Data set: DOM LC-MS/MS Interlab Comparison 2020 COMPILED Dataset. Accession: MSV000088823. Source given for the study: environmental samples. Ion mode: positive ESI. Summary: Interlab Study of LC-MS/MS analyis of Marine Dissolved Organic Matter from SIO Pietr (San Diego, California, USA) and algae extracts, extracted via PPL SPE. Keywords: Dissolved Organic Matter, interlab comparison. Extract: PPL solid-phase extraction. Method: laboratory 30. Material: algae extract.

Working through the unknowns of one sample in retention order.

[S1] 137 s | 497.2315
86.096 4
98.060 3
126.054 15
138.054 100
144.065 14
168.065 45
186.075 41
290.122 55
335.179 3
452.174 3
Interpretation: Likely formula C20H36N2O12 ([M+H]+, ion C20H37N2O12+). Class: Organooxygen compounds. (p = 0.81).
Peak assignments: 126.054 C6H8NO2+; 138.054 C7H8NO2+; 144.065 C6H10NO3+; 168.065 C8H10NO3+; 186.075 C8H12NO4+; 290.122 C12H20NO7+

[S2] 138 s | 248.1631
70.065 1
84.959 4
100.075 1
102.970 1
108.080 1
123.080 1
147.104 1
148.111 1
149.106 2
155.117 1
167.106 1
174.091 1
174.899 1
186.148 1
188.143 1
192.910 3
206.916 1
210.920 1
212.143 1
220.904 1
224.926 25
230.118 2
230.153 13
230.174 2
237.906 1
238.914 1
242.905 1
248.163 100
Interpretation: Tentative composition C15H22NO2+.

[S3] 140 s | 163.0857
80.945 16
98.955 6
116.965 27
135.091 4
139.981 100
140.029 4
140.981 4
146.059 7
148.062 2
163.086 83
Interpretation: Tentative composition C9H11N2O+. This spectrum alone may not be enough to confirm it.

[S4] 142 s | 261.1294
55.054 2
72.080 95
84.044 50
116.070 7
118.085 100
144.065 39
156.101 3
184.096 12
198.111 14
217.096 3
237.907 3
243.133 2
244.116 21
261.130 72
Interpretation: The ion is C10H22NaO6+. This ion alone may not settle the call. Much of the strong signal is not assigned to this ion.

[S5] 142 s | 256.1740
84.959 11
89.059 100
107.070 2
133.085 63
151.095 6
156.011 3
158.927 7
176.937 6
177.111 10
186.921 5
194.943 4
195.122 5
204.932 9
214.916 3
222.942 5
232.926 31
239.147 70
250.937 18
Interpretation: [M+NH4]+ of C10H22O6; best candidate, uncertain: pentaethylene glycol, OCCOCCOCCOCCOCCO. Class: Organooxygen compounds. (p = 0.62).
Candidates for C10H22O6 [M+NH4]+, with the chance of each: 0.62 pentaethylene glycol, OCCOCCOCCOCCOCCO; 0.38 other
Peak assignments: 89.059 C4H9O2+; 133.085 C6H13O3+; 151.095 C6H15O4+; 177.111 C8H17O4+ loss of C2H9NO2; 195.122 C8H19O5+ loss of C2H7NO; 239.147 C10H23O6+ loss of NH3

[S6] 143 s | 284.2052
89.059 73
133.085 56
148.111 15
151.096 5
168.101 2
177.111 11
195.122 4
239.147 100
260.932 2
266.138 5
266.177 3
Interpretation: [M+NH4]+ of C12H26O6; best candidate, uncertain: 3,6,9,12,15-Pentaoxaheptadecan-1-ol, CCOCCOCCOCCOCCOCCO. (p = 0.54).
Candidates for C12H26O6 [M+NH4]+, with the chance of each: 0.54 3,6,9,12,15-Pentaoxaheptadecan-1-ol, CCOCCOCCOCCOCCOCCO; 0.46 other
Peak assignments: 89.059 C4H9O2+; 133.085 C6H13O3+; 151.096 C6H15O4+; 239.147 C10H23O6+ loss of C2H7N

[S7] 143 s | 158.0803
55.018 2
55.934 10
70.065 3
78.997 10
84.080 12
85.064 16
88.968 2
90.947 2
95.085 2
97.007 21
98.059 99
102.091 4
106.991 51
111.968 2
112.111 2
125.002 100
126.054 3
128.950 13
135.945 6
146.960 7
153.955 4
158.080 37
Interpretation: The ion is C7H12NO3+. Much of the strong signal is not assigned to this ion.

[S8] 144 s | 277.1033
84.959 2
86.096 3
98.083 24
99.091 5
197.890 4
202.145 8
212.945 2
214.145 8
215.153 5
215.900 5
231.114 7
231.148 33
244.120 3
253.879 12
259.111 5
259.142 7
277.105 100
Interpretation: Tentative composition C10H22KO6+. This ion alone may not settle the call.

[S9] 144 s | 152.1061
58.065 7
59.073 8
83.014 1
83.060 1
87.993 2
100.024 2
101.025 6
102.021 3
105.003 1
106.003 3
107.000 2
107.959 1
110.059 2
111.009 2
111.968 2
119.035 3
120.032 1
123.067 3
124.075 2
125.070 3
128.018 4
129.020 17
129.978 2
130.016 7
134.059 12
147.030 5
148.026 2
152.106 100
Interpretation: Tentative composition C9H14NO+.

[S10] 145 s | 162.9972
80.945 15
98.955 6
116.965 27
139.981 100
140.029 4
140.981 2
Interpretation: Likely inorganic or metal-containing ion. (p = 0.80)

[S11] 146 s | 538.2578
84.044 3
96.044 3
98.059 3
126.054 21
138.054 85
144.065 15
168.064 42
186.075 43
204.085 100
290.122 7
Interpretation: Tentative composition C22H40N3O12+. This ion alone may not settle the call. (p = 0.64).
Peak assignments: 126.054 C6H8NO2+; 138.054 C7H8NO2+; 144.065 C6H10NO3+; 168.064 C8H10NO3+; 186.075 C8H12NO4+; 204.085 C8H14NO5+; 290.122 C12H20NO7+

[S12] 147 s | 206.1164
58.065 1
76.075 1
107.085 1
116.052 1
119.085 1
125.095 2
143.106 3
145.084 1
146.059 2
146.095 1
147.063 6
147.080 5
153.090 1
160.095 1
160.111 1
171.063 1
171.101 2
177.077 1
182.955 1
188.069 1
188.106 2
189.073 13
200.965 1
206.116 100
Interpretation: Tentative composition C12H16NO2+.

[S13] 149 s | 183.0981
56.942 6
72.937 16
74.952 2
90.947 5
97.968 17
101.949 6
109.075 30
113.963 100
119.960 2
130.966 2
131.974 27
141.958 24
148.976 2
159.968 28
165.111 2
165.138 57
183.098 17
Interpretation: Likely inorganic or metal-containing ion. (p = 0.80)

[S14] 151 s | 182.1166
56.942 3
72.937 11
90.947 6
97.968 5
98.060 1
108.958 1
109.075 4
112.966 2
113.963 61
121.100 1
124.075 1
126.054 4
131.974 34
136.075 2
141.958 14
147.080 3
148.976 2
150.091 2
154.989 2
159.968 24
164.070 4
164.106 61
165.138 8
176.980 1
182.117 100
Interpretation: Tentative composition C10H16NO2+.

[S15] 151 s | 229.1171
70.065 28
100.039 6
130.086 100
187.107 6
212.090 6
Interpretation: [M+H]+ of C10H16N2O4; a weak lead is methyl 1-(2-acetamidoacetyl)pyrrolidine-2-carboxylate, COC(=O)C1CCCN1C(=O)CNC(C)=O or something close to it. Class: Carboxylic acids and derivatives. (p = 0.51).
Candidates for C10H16N2O4 [M+H]+, with the chance of each: 0.36 methyl 1-(2-acetamidoacetyl)pyrrolidine-2-carboxylate, COC(=O)C1CCCN1C(=O)CNC(C)=O; 0.64 other
Peak assignments: 70.065 C4H8N+; 100.039 C4H6NO2+; 130.086 C6H12NO2+ loss of C4H5NO2; 187.107 C8H15N2O3+ loss of C2H2O; 212.090 C10H14NO4+ loss of NH3

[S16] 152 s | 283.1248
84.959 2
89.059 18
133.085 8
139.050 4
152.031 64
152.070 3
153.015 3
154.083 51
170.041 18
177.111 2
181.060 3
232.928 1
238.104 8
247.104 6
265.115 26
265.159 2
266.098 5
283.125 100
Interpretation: [M+Na]+ of C11H20N2O5; a weak lead is gamma-Glutamylleucine, CC(C)CC(NC(=O)CCC(N)C(=O)O)C(=O)O or something close to it. (p = 0.53).
Candidates for C11H20N2O5 [M+Na]+, with the chance of each: 0.14 gamma-Glutamylleucine, CC(C)CC(NC(=O)CCC(N)C(=O)O)C(=O)O; 0.05 gamma-Glu-Ile, CCC(C)C(NC(=O)CCC(N)C(=O)O)C(=O)O; 0.81 other
Peak assignments: 89.059 C4H9O2+; 133.085 C6H13O3+; 139.050 C6H7N2O2+; 152.031 C5H7NNaO3+; 152.070 C8H10NO2+; 153.015 C5H6NaO4+; 154.083 C6H13NNaO2+; 170.041 C5H9NNaO4+; 181.060 C8H9N2O3+; 238.104 C10H17NNaO4+ loss of CH3NO; 265.115 C11H18N2NaO4+ loss of H2O; 266.098 C11H17NNaO5+ loss of NH3; 283.125 C11H20N2NaO5+ (precursor)

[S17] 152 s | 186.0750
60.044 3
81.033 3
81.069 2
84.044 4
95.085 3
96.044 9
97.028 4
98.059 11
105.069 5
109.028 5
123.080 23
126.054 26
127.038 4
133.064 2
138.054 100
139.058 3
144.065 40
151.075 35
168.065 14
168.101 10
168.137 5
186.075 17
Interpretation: Likely formula C8H15NO6 ([M+H-2H2O]+, ion C8H12NO4+). (p = 0.84).
Peak assignments: 96.044 C5H6NO+ loss of C3H6O3; 97.028 C5H5O2+ loss of C3H7NO2; 98.059 C5H8NO+ loss of C3H4O3; 109.028 C6H5O2+ loss of C2H7NO2; 126.054 C6H8NO2+ loss of C2H4O2; 138.054 C7H8NO2+ loss of CH4O2; 144.065 C6H10NO3+ loss of C2H2O; 168.065 C8H10NO3+ loss of H2O; 186.075 C8H12NO4+ (precursor)

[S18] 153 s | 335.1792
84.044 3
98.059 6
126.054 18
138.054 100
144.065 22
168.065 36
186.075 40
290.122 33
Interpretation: Tentative composition C14H27N2O7+. Class: Organooxygen compounds. (p = 0.77).
Peak assignments: 98.059 C5H8NO+; 126.054 C6H8NO2+; 138.054 C7H8NO2+; 144.065 C6H10NO3+; 168.065 C8H10NO3+; 186.075 C8H12NO4+; 290.122 C12H20NO7+ loss of C2H7N

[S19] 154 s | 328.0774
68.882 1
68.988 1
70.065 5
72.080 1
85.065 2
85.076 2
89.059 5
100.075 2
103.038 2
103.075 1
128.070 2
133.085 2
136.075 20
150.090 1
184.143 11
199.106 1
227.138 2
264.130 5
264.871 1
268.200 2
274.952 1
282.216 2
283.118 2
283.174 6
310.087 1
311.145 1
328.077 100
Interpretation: Tentative composition C15H15NNaO6+. This ion alone may not settle the call. (p = 0.87).
Peak assignments: 70.065 C4H8N+; 72.080 C4H10N+; 85.065 C5H9O+; 89.059 C4H9O2+; 100.075 C5H10NO+; 103.038 C4H7O3+; 103.075 C5H11O2+; 128.070 C6H10NO2+; 136.075 C8H10NO+; 150.090 C9H12NO+; 328.077 C15H15NNaO6+ (precursor)
